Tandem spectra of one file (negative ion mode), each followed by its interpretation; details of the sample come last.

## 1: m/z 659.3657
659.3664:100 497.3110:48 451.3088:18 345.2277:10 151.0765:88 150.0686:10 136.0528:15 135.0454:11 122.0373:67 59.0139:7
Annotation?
Low-mass fragments fit 59.0139 C2H3O2-. Formula candidates: C34H51N4O9-, score 0.16. CE 27.5.

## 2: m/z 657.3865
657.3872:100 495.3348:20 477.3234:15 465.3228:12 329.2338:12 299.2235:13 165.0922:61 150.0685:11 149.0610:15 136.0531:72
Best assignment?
Losses from the precursor: C6H10O5 to 495.3348, C6H12O6 to 477.3234. Formula candidates: C34H57O12-, score 0.72; C35H53N4O8-, score 0.19. If C34H57O12-: main product ions: 495.3348 C28H47O7-, 477.3234 C28H45O6-, 465.3228 C27H45O6-, 329.2338 C18H33O5-, 299.2235 C17H31O4-, 165.0922 C10H13O2-, 149.0610 C9H9O2-. CE 27.5.

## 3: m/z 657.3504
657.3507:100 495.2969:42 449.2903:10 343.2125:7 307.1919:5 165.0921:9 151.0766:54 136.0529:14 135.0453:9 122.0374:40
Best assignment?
Likely formula C33H54O13 ([M-H]-, ion C33H53O13-). Estimated probability 0.78. CE 27.5.
Annotated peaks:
  122.0374 C7H6O2-•
  135.0453 C8H7O2-
  136.0529 C8H8O2-•
  151.0766 C9H11O2-
  165.0921 C10H13O2-
  307.1919 C18H27O4-
  343.2125 C18H31O6-
  449.2903 C26H41O6-
  495.2969 C27H43O8-
  657.3507 precursor

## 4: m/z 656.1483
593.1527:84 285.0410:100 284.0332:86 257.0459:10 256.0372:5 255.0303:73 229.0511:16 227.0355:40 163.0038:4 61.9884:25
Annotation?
Formula candidates: C27H30NO18-, score 0.46. CE 27.5.

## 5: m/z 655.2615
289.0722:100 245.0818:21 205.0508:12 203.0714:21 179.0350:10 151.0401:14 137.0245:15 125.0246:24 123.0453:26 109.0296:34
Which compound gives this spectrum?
Formula candidates: C31H43O15-, score 0.87. If right, neutral C31H44O15, [M-H]-. If C31H43O15-: main product ions: 289.0722 C15H13O6-, 245.0818 C14H13O4-, 205.0508 C11H9O4-, 203.0714 C12H11O3-, 179.0350 C9H7O4-, 151.0401 C8H7O3-, 137.0245 C7H5O3-, 125.0246 C6H5O3-, 123.0453 C7H7O2-, 109.0296 C6H5O2-. CE 27.5.

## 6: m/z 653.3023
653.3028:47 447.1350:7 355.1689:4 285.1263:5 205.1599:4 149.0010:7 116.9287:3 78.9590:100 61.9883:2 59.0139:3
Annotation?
Tentative composition C33H51O9P2-. Estimated probability 0.64. CE 27.5.
Annotated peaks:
  78.9590 O3P-
  149.0010 C4H6O4P-
  285.1263 C14H22O4P-
  447.1350 C19H29O8P2-
  653.3028 precursor

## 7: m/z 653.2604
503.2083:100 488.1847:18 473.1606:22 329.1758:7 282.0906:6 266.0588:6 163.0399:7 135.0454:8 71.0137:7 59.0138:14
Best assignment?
Tentative composition C35H41O12-. Estimated probability 0.76. CE 27.5.
Annotated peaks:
  59.0138 C2H3O2-
  71.0137 C3H3O2-
  135.0454 C8H7O2-
  163.0399 C9H7O3-
  329.1758 C20H25O4-
  473.1606 C28H25O7-
  488.1847 C29H28O7-•
  503.2083 C30H31O7-

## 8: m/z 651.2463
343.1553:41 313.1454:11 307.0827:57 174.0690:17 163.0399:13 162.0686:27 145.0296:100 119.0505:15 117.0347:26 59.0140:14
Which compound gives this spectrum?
Tentative composition C35H39O12-. Estimated probability 0.51. CE 27.5.
Annotated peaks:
  59.0140 C2H3O2-
  117.0347 C8H5O-
  119.0505 C8H7O-
  145.0296 C9H5O2-
  162.0686 C10H10O2-•
  163.0399 C9H7O3-
  174.0690 C11H10O2-•
  307.0827 C15H15O7-
  313.1454 C19H21O4-
  343.1553 C20H23O5-

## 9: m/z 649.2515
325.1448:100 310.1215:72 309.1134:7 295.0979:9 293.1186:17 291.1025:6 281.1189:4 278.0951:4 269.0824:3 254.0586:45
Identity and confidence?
Formula candidates: C33H37N4O10-, score 0.11. CE 27.5.

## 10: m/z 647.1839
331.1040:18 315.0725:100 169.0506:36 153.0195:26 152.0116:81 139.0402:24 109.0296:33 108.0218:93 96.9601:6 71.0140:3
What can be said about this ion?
Formula candidates: C27H35O18-, score 0.81. If right, neutral C27H36O18, [M-H]-. If C27H35O18-: peaks explained: 331.1040 C14H19O9-, 315.0725 C13H15O9-, 169.0506 C8H9O4-, 153.0195 C7H5O4-, 139.0402 C7H7O3-, 109.0296 C6H5O2-. CE 27.5.

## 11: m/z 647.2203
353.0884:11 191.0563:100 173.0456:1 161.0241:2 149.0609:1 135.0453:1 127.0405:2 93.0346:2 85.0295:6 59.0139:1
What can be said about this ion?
Likely formula C28H40O17 ([M-H]-, ion C28H39O17-). Estimated probability 0.76. CE 27.5.
Annotated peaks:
  85.0295 C4H5O2-
  191.0563 C7H11O6-
  353.0884 C16H17O9-

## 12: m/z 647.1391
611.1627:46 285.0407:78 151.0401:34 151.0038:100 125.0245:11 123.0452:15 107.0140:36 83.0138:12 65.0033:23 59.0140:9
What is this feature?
Tentatively CC1OC(OC2C(=O)c3c(O)cc(O)cc3OC2c2ccc(O)c(O)c2)C(O)C(O)C1OC1OC(CO)C(O)C(O)C1O or a related isomer (C27H32O16, [M+Cl]-). Class: Flavonoids. Estimated probability 0.51. CE 27.5.
Chance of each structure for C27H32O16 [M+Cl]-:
  CC1OC(OCC2OC(OC3C(=O)c4c(O)cc(O)cc4OC3c3ccc(O)c(O)c3)C(O)C(O)C2O)C(O)C(O)C1O (0.08)
  CC1OC(OC2C(=O)c3c(O)cc(O)cc3OC2c2ccc(O)c(O)c2)C(O)C(OC2OC(CO)C(O)C(O)C2O)C1O (0.05)
  CC1OC(OC2C(=O)c3c(O)cc(O)cc3OC2c2ccc(O)c(O)c2)C(O)C(O)C1OC1OC(CO)C(O)C(O)C1O (0.03)
  CC1OC(OC2C(O)C(CO)OC(OC3C(=O)c4c(O)cc(O)cc4OC3c3ccc(O)c(O)c3)C2O)C(O)C(O)C1O (0.03)
  not listed (0.81)
Annotated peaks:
  59.0140 C2H3O2-
  65.0033 C4HO-
  83.0138 C4H3O2-
  123.0452 C7H7O2-
  125.0245 C6H5O3-
  151.0401 C8H7O3-
  285.0407 C15H9O6-
  611.1627 C27H31O16- loss of HCl

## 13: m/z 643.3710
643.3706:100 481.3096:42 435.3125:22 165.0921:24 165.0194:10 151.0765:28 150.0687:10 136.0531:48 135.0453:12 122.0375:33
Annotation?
Formula candidates: C34H51N4O8-, score 0.18. CE 27.5.

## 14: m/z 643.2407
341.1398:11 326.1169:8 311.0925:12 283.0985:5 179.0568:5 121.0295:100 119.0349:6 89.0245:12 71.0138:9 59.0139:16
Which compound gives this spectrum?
Tentative composition C33H39O13-. Estimated probability 0.66. CE 27.5.
Annotated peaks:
  59.0139 C2H3O2-
  71.0138 C3H3O2-
  89.0245 C3H5O3-
  119.0349 C4H7O4-
  121.0295 C7H5O2-
  179.0568 C6H11O6-
  283.0985 C17H15O4-
  311.0925 C18H15O5-
  341.1398 C20H21O5-

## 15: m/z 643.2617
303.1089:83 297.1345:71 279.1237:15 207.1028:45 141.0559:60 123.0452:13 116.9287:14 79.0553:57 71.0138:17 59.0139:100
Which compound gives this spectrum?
Tentative composition C30H43O15-. Estimated probability 0.80. CE 27.5.
Annotated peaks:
  59.0139 C2H3O2-
  71.0138 C3H3O2-
  79.0553 C6H7-
  123.0452 C7H7O2-
  141.0559 C7H9O3-
  207.1028 C12H15O3-
  279.1237 C15H19O5-
  297.1345 C15H21O6-
  303.1089 C13H19O8-

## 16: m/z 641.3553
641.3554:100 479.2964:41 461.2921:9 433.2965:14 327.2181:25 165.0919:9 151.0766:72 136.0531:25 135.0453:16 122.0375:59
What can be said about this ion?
Losses from the precursor: C6H12O6 to 461.2921. Formula candidates: C34H49N4O8-, score 0.19. CE 27.5.

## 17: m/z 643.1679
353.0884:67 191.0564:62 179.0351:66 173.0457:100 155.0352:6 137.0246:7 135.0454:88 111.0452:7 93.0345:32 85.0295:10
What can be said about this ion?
Likely formula C31H32O15 ([M-H]-, ion C31H31O15-). Estimated probability 0.87. CE 27.5.
Annotated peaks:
  85.0295 C4H5O2-
  93.0345 C6H5O-
  111.0452 C6H7O2-
  135.0454 C8H7O2-
  137.0246 C7H5O3-
  155.0352 C7H7O4-
  173.0457 C7H9O5-
  179.0351 C9H7O4-
  191.0564 C7H11O6-
  353.0884 C16H17O9-

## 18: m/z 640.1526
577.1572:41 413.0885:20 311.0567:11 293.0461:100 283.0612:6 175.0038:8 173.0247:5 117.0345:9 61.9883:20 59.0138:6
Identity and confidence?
Formula candidates: C27H30NO17-, score 0.88. If C27H30NO17-: fragments: 413.0885 C21H17O9-, 311.0567 C17H11O6-, 293.0461 C17H9O5-, 283.0612 C16H11O5-, 117.0345 C8H5O-, 59.0138 C2H3O2-. CE 27.5.

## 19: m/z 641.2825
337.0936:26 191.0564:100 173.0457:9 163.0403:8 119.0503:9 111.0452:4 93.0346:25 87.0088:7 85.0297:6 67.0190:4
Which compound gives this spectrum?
Formula candidates: C31H45O14-, score 0.68. If right, neutral C31H46O14, [M-H]-. If C31H45O14-: peaks explained: 337.0936 C16H17O8-, 191.0564 C7H11O6-, 173.0457 C7H9O5-, 163.0403 C9H7O3-, 119.0503 C8H7O-, 111.0452 C6H7O2-, 93.0346 C6H5O-, 87.0088 C3H3O3-, 85.0297 C4H5O2-, 67.0190 C4H3O-. CE 27.5.

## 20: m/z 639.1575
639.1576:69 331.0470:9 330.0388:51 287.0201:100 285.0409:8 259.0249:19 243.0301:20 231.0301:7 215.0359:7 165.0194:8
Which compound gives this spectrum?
Likely laricitrin 3-O-rutinoside, COc1cc(-c2oc3cc(O)cc(O)c3c(=O)c2OC2OC(COC3OC(C)C(O)C(O)C3O)C(O)C(O)C2O)cc(O)c1O or a close isomer (C28H32O17, [M-H]-). Estimated probability 0.73. CE 27.5.
Annotated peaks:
  165.0194 C8H5O4-
  215.0359 C12H7O4-
  231.0301 C12H7O5-
  243.0301 C13H7O5-
  259.0249 C13H7O6-
  285.0409 C15H9O6-
  330.0388 C16H10O8-•
  331.0470 C16H11O8-
  639.1576 precursor

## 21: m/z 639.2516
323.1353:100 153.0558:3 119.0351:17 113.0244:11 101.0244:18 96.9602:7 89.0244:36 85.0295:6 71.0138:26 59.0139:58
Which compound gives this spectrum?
Tentative composition C27H43O17-. Estimated probability 0.58. CE 27.5.
Annotated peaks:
  59.0139 C2H3O2-
  71.0138 C3H3O2-
  85.0295 C4H5O2-
  89.0244 C3H5O3-
  101.0244 C4H5O3-
  113.0244 C5H5O3-
  119.0351 C4H7O4-
  323.1353 C13H23O9-

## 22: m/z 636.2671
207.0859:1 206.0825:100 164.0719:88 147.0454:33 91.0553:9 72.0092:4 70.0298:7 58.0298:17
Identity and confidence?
Formula candidates: C31H42NO13-, score 0.75. If right, neutral C31H43NO13, [M-H]-. If C31H42NO13-: assigned ions: 206.0825 C11H12NO3-, 164.0719 C9H10NO2-, 147.0454 C9H7O2-, 91.0553 C7H7-, 72.0092 C2H2NO2-, 70.0298 C3H4NO-, 58.0298 C2H4NO-. CE 27.5.

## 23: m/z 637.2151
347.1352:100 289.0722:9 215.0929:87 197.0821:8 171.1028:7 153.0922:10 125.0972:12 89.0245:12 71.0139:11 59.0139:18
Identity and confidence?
Formula candidates: C30H37O15-, score 0.51. If right, neutral C30H38O15, [M-H]-. If C30H37O15-: main product ions: 347.1352 C15H23O9-, 289.0722 C15H13O6-, 215.0929 C10H15O5-, 197.0821 C10H13O4-, 171.1028 C9H15O3-, 153.0922 C9H13O2-, 125.0972 C8H13O-, 89.0245 C3H5O3-, 71.0139 C3H3O2-, 59.0139 C2H3O2-. CE 27.5.

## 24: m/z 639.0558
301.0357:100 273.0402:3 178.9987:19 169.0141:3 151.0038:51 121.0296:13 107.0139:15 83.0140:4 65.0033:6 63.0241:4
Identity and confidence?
Formula candidates: C29H20O15P-, score 0.26; C17H24N2O22P-, score 0.12. CE 27.5.

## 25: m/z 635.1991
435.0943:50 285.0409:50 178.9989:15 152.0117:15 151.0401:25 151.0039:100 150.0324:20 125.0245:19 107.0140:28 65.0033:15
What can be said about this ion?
Tentative composition C30H35O15-. Estimated probability 0.78. CE 27.5.
Annotated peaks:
  65.0033 C4HO-
  125.0245 C6H5O3-
  150.0324 C8H6O3-•
  151.0401 C8H7O3-
  152.0117 C7H4O4-•
  285.0409 C15H9O6-
  435.0943 C20H19O11-

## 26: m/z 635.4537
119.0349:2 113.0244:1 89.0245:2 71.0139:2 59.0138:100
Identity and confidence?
Low-mass fragments fit 59.0138 C2H3O2-. Formula candidates: C37H63O8-, score 0.68. If right, neutral C37H64O8, [M-H]-. CE 27.5.

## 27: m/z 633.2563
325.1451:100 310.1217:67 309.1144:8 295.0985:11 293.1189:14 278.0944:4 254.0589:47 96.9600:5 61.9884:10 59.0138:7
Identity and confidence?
Tentative composition C32H41O13-. Estimated probability 0.79. CE 27.5.
Annotated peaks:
  59.0138 C2H3O2-
  254.0589 C15H10O4-•
  293.1189 C19H17O3-
  295.0985 C18H15O4-
  309.1144 C19H17O4-
  310.1217 C19H18O4-•
  325.1451 C20H21O4-

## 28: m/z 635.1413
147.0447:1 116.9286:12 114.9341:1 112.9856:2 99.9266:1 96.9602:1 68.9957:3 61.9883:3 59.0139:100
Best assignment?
Tentative composition C32H27O14-. Estimated probability 0.68. CE 27.5.
Annotated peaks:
  59.0139 C2H3O2-

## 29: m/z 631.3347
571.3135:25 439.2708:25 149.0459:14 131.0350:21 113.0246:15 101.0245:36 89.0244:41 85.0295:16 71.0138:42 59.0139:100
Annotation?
Tentative composition C31H51O13-. Estimated probability 0.78. CE 27.5.
Annotated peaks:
  59.0139 C2H3O2-
  71.0138 C3H3O2-
  85.0295 C4H5O2-
  89.0244 C3H5O3-
  101.0245 C4H5O3-
  113.0246 C5H5O3-
  131.0350 C5H7O4-
  149.0459 C5H9O5-
  439.2708 C24H39O7-
  571.3135 C29H47O11- loss of C2H4O2

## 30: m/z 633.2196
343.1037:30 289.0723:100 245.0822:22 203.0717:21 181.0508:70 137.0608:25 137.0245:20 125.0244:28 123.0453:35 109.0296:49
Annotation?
Tentative composition C31H37O14-. Estimated probability 0.83. CE 27.5.
Annotated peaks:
  109.0296 C6H5O2-
  123.0453 C7H7O2-
  125.0244 C6H5O3-
  137.0245 C7H5O3-
  137.0608 C8H9O2-
  181.0508 C9H9O4-
  203.0717 C12H11O3-
  245.0822 C14H13O4-
  289.0723 C15H13O6-
  343.1037 C15H19O9-

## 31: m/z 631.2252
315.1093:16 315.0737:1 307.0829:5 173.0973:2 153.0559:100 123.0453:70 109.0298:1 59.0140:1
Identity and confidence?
Formula candidates: C28H39O16-, score 0.82. If C28H39O16-: peaks explained: 315.1093 C14H19O8-, 307.0829 C15H15O7-, 153.0559 C8H9O3-, 123.0453 C7H7O2-. CE 27.5.

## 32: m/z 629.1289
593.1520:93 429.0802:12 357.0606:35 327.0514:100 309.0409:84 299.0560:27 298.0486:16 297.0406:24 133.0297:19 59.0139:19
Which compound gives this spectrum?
Tentatively Orientin 2''-O-rhamnoside, CC1OC(OC2C(c3c(O)cc(O)c4c(=O)cc(-c5ccc(O)c(O)c5)oc34)OC(CO)C(O)C2O)C(O)C(O)C1O or a related isomer (C27H30O15, [M+Cl]-). Class: Flavonoids. Estimated probability 0.52. CE 27.5.
Chance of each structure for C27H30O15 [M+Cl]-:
  Orientin 2''-O-rhamnoside, CC1OC(OC2C(c3c(O)cc(O)c4c(=O)cc(-c5ccc(O)c(O)c5)oc34)OC(CO)C(O)C2O)C(O)C(O)C1O (0.40)
  2''-O-rhamnosylisoorietin, CC1OC(OC2C(c3c(O)cc4oc(-c5ccc(O)c(O)c5)cc(=O)c4c3O)OC(CO)C(O)C2O)C(O)C(O)C1O (0.05)
  not listed (0.55)
Annotated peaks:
  59.0139 C2H3O2-
  133.0297 C8H5O2-
  297.0406 C16H9O6-
  298.0486 C16H10O6-•
  299.0560 C16H11O6-
  309.0409 C17H9O6-
  327.0514 C17H11O7-
  357.0606 C12H18ClO10-
  429.0802 C15H22ClO12-
  593.1520 C27H29O15- loss of HCl

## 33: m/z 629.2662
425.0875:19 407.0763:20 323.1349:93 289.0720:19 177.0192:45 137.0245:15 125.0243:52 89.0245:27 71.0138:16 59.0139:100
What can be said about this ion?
Tentative composition C26H45O17-. Estimated probability 0.72. CE 27.5.
Annotated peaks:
  59.0139 C2H3O2-
  71.0138 C3H3O2-
  89.0245 C3H5O3-
  125.0243 C6H5O3-
  137.0245 C7H5O3-
  177.0192 C9H5O4-
  289.0720 C15H13O6-
  323.1349 C13H23O9-

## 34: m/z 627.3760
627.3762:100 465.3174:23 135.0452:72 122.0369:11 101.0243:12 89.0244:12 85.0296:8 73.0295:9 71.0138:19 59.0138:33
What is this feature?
Low-mass fragments fit 101.0243 C4H5O3-, 89.0244 C3H5O3-, 85.0296 C4H5O2-, 73.0295 C3H5O2-, 71.0138 C3H3O2-, 59.0138 C2H3O2-. CE 27.5.

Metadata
Study organism: Illicium henryi
Mass spectrometer: Q Exactive
Project: Reference metabolome of Illicium henryi, several tissues, redundant spectra removed
